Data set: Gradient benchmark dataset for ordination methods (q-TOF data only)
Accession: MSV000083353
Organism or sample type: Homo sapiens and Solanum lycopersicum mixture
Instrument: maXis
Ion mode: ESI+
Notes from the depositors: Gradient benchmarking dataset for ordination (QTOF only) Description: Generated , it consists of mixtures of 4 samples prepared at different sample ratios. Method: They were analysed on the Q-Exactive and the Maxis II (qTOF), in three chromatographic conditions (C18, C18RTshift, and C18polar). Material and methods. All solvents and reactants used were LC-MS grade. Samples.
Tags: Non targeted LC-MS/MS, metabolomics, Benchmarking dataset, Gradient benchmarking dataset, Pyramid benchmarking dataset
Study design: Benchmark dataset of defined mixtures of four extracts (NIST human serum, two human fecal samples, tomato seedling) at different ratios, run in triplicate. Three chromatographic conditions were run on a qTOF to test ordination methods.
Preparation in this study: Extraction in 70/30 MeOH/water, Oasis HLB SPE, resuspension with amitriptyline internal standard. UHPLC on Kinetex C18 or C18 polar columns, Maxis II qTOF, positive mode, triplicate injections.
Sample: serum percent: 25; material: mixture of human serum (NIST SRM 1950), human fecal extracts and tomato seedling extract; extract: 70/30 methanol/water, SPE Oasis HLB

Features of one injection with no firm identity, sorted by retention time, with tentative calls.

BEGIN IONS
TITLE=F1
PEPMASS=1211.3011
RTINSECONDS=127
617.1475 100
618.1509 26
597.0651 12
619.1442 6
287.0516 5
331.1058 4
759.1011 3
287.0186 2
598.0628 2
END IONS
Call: Composition C54H60NaO30+; not identified further. Some main peaks are unassigned, so the spectrum may be mixed.

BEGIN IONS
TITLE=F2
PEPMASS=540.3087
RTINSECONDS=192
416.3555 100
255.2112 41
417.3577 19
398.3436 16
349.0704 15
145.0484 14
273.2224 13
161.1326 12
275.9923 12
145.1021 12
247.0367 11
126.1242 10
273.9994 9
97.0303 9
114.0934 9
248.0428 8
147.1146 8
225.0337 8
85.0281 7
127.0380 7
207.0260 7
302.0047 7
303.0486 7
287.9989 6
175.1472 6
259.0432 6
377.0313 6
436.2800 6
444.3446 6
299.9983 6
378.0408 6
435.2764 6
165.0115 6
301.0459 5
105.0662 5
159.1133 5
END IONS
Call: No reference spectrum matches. No confident formula. Fragments with one fitting formula: 161.1326 C12H17+, 85.0281 C4H5O2+.

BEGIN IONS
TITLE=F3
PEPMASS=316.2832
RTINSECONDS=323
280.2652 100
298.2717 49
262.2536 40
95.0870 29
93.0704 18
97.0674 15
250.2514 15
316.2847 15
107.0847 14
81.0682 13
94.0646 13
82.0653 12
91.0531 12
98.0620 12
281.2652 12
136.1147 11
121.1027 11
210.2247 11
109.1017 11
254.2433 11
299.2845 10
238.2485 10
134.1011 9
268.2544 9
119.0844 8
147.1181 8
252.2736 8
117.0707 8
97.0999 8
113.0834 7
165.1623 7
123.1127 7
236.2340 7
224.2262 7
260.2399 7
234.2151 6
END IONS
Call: Tentative composition C18H38NO3+.

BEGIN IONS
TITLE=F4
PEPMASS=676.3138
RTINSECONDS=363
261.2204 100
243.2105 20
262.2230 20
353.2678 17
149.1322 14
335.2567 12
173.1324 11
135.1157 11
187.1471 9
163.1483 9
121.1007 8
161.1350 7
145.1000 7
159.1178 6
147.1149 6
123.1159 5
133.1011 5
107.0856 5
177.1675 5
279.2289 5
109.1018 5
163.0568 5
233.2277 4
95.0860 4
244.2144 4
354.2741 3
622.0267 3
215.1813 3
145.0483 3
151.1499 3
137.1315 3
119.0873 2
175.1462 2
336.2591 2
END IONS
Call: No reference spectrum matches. No confident formula. Fragments with one fitting formula: 173.1324 C13H17+, 163.1483 C12H19+, 149.1322 C11H17+, 145.1000 C11H13+, 135.1157 C10H15+, 133.1011 C10H13+, 123.1159 C9H15+, 121.1007 C9H13+.

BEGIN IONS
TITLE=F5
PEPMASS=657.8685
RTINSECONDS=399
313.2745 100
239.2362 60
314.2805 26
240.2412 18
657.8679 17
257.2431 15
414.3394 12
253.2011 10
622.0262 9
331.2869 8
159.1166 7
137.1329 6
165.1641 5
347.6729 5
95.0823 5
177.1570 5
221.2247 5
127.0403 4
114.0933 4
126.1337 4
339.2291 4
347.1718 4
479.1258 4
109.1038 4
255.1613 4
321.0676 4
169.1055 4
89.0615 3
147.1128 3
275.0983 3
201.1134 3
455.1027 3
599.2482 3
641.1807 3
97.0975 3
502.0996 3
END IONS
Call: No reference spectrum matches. No confident formula. Fragments with one fitting formula: 165.1641 C12H21+, 159.1166 C12H15+, 137.1329 C10H17+.

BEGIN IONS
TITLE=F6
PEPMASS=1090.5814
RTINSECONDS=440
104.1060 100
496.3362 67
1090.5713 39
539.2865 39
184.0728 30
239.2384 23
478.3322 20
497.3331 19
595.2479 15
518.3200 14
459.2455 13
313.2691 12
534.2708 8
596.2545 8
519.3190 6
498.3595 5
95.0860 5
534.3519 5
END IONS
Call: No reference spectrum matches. No confident formula. Fragments with one fitting formula: 104.1060 C5H14NO+, 95.0860 C7H11+. Possible markers: 104.1060 (choline).

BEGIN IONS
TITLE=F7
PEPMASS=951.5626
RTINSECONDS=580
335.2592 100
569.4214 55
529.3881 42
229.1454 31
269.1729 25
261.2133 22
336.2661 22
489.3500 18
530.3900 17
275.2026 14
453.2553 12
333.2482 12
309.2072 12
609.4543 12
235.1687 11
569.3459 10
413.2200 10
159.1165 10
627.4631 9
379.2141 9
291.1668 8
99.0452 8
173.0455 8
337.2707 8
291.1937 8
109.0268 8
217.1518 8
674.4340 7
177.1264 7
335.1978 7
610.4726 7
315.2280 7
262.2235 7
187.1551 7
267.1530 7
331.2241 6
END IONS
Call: Tentative composition C51H83O16+. This scan alone may not settle the call. Confidence 0.78.

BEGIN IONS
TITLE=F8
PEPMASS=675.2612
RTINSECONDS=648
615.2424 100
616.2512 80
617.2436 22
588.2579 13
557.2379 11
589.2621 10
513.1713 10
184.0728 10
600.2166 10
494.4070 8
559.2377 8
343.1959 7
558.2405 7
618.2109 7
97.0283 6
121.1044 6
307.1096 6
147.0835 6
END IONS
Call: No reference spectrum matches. No confident formula. Precursor loses C2H4O2 to 615.2424, C3H2O3 to 589.2621. Fragments with one fitting formula: 97.0283 C5H5O2+.
